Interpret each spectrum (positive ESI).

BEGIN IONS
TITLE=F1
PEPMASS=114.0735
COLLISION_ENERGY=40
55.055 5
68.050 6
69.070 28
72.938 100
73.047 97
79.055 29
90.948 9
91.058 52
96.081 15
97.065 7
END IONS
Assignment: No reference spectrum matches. Formula: undetermined. The spectrum may be mixed. RT = 10 s

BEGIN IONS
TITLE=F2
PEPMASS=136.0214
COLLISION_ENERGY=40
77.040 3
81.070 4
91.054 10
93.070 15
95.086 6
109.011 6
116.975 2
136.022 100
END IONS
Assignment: Best ion formula, uncertain: C7H6NS+. This spectrum alone may not be enough to confirm it. The spectrum may be mixed. RT = 9 s

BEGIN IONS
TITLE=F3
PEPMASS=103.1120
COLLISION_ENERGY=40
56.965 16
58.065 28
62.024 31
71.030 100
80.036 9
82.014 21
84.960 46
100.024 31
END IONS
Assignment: Best ion formula, uncertain: C6H15O+. Another ion of the same compound would help confirm this. Some main peaks are unassigned, so the spectrum may be mixed. RT = 9 s

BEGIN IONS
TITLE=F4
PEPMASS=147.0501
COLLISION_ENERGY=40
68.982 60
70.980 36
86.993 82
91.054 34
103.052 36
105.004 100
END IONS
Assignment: Probably not a sample metabolite as such: magnesium adduct ion, MgC4H11O4+. This scan alone may not settle the call. Estimated probability 0.78. RT = 10 s

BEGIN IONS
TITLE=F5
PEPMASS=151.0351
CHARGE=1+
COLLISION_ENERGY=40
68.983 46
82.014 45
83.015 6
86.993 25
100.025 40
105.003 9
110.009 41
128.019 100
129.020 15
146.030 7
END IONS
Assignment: Probably not a sample metabolite as such: magnesium adduct ion, MgC5H7N2O2+. Estimated probability 0.79. RT = 9 s

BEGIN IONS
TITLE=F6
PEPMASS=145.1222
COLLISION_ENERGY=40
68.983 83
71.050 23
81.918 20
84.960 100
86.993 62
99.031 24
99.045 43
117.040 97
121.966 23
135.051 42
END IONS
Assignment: Ion C8H17O2+, likely [M+H]+ of C8H16O2; structure open. Some main peaks are unassigned, so the spectrum may be mixed. The spectrum may be mixed. RT = 9 s

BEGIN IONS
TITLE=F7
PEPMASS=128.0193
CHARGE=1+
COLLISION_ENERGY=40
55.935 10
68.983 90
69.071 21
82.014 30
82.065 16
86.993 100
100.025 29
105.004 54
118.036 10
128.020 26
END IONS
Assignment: Probably not a sample metabolite as such: magnesium adduct ion, MgC3H6NO3+. Estimated probability 0.82. RT = 9 s

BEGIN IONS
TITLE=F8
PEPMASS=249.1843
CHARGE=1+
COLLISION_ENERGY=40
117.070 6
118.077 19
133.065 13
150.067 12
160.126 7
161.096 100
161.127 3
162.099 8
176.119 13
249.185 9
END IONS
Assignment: Ion C16H25O2+, likely [M+H]+ of C16H24O2; structure open. Estimated probability 0.77. RT = 8 s.
Peak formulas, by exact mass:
  249.185: C16H25O2+ (precursor)
  176.119: C12H16O+•
  161.096: C11H13O+ loss of C5H12O
  150.067: C9H10O2+•
  133.065: C9H9O+
  118.077: C9H10+•
  117.070: C9H9+

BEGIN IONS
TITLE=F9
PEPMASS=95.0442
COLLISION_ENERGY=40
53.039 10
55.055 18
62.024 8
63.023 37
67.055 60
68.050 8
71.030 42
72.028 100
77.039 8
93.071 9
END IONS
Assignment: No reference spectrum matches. Formula: undetermined. The spectrum may be mixed. RT = 8 s

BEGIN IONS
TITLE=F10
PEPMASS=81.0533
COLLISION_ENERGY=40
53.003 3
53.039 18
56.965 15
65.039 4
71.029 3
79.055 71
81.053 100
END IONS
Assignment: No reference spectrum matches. Formula: undetermined. The spectrum may be mixed. RT = 7 s

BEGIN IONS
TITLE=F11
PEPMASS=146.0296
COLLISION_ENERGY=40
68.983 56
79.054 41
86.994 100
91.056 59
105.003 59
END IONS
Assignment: Probably not a sample metabolite as such: magnesium adduct ion, MgC3H8NO4+. Estimated probability 0.61. RT = 8 s

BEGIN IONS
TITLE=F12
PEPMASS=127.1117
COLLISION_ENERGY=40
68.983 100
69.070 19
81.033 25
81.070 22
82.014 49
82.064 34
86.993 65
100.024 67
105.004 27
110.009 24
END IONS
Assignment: Best ion formula, uncertain: C8H15O+. Another ion of the same compound would help confirm this. Some main peaks are unassigned, so the spectrum may be mixed. The spectrum may be mixed. RT = 8 s

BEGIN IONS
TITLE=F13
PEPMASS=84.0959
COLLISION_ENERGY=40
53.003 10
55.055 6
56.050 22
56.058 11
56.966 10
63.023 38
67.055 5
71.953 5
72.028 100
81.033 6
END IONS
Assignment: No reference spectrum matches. Formula: undetermined. The spectrum may be mixed. RT = 8 s

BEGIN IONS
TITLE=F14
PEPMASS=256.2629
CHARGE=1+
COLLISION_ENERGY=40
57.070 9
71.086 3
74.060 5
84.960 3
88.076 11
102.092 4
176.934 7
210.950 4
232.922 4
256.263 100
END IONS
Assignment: Tentatively Palmitamide, CCCCCCCCCCCCCCCC(N)=O or a related isomer (C16H33NO, [M+H]+). Class: Fatty Acyls. Estimated probability 0.63. RT = 8 s.
Peak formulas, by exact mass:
  256.263: C16H34NO+ (precursor)
  102.092: C5H12NO+
  88.076: C4H10NO+
  74.060: C3H8NO+
  71.086: C5H11+
  57.070: C4H9+
Structure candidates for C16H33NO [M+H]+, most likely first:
  Palmitamide, CCCCCCCCCCCCCCCC(N)=O (0.63)
  not listed (0.37)

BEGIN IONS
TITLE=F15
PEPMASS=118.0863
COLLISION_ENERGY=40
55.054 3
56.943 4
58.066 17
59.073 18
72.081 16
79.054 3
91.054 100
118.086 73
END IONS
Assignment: Composition C5H12NO2+; not identified further. RT = 7 s

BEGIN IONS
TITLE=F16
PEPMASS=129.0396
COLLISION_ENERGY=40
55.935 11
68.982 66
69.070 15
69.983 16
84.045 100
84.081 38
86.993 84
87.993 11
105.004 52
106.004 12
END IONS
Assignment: Probably not a sample metabolite as such: magnesium adduct ion, MgC4H9O3+. Estimated probability 0.75. The spectrum may be mixed. RT = 8 s

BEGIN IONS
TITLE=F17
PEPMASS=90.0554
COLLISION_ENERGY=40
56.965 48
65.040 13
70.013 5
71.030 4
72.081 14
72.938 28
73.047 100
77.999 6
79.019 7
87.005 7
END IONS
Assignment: Reads as siloxane background ion. Estimated probability 0.95. The spectrum may be mixed. RT = 10 s

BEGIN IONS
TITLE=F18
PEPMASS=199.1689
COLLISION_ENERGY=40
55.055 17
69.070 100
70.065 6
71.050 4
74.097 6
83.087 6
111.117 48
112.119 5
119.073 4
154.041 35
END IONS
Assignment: Ion C12H23O2+, likely [M+H]+ of C12H22O2; structure open. Estimated probability 0.81. RT = 7 s.
Peak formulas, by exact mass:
  111.117: C8H15+ loss of C4H8O2
  71.050: C4H7O+
  69.070: C5H9+
  55.055: C4H7+

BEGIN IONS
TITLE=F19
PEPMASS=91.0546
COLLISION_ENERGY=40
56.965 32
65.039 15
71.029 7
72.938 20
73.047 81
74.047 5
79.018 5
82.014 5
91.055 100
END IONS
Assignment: Reads as siloxane background ion. Estimated probability 0.95. The spectrum may be mixed. RT = 8 s

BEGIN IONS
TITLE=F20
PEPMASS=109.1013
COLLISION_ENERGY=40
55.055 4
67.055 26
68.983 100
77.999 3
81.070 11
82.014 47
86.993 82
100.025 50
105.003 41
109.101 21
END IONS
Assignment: Best ion formula, uncertain: C8H13+. Possibly formed in the source. Some main peaks are unassigned, so the spectrum may be mixed. RT = 8 s

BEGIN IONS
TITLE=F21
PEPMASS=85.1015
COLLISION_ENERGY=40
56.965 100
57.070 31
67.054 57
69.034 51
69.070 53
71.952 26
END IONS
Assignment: Best ion formula, uncertain: C6H13+. The spectrum may be mixed. RT = 8 s

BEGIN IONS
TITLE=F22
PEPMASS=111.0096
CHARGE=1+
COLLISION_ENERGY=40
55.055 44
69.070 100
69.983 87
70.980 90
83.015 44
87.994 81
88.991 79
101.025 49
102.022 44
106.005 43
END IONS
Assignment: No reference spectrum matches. Formula: undetermined. Losses from the precursor: CO to 83.015. The spectrum may be mixed. RT = 8 s

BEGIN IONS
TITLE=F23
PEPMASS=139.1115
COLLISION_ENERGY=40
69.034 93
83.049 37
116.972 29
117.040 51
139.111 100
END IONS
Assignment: Ion C9H15O+, likely [M+H]+ of C9H14O; structure open. Estimated probability 0.77. RT = 8 s.
Peak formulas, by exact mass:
  139.111: C9H15O+ (precursor)
  83.049: C5H7O+ loss of C4H8
  69.034: C4H5O+ loss of C5H10
Structure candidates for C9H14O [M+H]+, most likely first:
  Isophorone, CC1=CC(=O)CC(C)(C)C1 (0.40)
  3,5,6-trimethylcyclohex-2-en-1-one, CC1=CC(=O)C(C)C(C)C1 (0.08)
  not listed (0.52)

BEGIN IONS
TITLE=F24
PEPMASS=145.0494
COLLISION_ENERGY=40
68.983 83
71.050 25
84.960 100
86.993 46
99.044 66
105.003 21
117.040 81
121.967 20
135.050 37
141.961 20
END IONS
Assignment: Composition C6H9O4+; not identified further. Some main peaks are unassigned, so the spectrum may be mixed. The spectrum may be mixed. RT = 9 s

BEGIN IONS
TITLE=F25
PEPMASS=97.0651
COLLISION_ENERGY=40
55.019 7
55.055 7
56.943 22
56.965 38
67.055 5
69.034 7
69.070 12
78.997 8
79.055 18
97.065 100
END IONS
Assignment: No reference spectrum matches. Formula: undetermined. Losses from the precursor: H2O to 79.055, CO to 69.070, C2H4 to 69.034, C2H2O to 55.055. Small ions: 69.070 C5H9+, 67.055 C5H7+. RT = 8 s

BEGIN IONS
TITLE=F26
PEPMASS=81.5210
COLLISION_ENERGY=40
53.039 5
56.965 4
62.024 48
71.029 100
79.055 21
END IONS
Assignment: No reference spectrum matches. Formula: undetermined. The spectrum may be mixed. RT = 8 s

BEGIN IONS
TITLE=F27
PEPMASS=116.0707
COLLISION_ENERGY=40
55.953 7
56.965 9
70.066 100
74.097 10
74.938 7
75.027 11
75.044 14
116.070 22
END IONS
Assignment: Likely Proline, O=C(O)C1CCCN1 or a close isomer (C5H9NO2, [M+H]+). Class: Carboxylic acids and derivatives. Estimated probability 0.77. RT = 8 s.
Peak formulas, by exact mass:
  116.070: C5H10NO2+ (precursor)
  75.044: C3H7O2+ loss of C2H3N
  70.066: C4H8N+ loss of CH2O2
Structure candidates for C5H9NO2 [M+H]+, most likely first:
  Proline, O=C(O)C1CCCN1 (0.39)
  2-(prop-1-enylamino)acetic acid, CC=CNCC(=O)O (0.03)
  not listed (0.58)

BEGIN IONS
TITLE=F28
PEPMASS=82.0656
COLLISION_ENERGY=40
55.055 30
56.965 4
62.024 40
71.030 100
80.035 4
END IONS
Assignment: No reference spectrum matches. Formula: undetermined. Small ions: 55.055 C4H7+. The spectrum may be mixed. RT = 9 s

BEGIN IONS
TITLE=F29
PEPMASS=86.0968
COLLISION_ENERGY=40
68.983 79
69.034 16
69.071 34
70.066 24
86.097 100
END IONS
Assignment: Ion C5H12N+, likely [M+H]+ of C5H11N; structure open. RT = 8 s

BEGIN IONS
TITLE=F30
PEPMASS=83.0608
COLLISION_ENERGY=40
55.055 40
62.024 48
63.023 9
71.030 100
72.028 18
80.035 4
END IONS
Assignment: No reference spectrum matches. Formula: undetermined. Small ions: 55.055 C4H7+. The spectrum may be mixed. RT = 7 s

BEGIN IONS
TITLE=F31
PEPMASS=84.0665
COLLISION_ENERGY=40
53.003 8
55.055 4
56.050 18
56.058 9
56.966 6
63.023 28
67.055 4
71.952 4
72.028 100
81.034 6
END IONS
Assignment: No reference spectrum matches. Formula: undetermined. The spectrum may be mixed. RT = 8 s

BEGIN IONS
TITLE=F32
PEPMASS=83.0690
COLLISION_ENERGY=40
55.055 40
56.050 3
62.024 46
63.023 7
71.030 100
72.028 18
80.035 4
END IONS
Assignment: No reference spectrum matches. Formula: undetermined. The spectrum may be mixed. RT = 10 s

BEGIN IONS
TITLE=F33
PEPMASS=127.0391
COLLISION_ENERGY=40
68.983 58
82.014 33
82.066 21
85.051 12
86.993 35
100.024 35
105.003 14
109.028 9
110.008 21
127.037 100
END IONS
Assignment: Probably not a sample metabolite as such: magnesium adduct ion, MgC8H7+. Estimated probability 0.51. The spectrum may be mixed. RT = 10 s

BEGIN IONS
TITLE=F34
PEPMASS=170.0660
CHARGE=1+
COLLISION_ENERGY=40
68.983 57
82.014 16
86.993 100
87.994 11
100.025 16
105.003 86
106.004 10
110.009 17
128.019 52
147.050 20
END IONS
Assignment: Probably not a sample metabolite as such: magnesium adduct ion, MgC6H12NO3+. Estimated probability 0.86. RT = 9 s

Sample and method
Organism or sample type: Homo sapiens
Acquired on: Thermo Q Exactive HF-X Orbitrap
Sample: method: positive ion mode; strain: SNU-668 Erastin-resistant; material: gastric cancer cells; genotype: ESRP1 knockdown (shRNA); sample source: siESRP1_6; treatment: Knockout
Dataset: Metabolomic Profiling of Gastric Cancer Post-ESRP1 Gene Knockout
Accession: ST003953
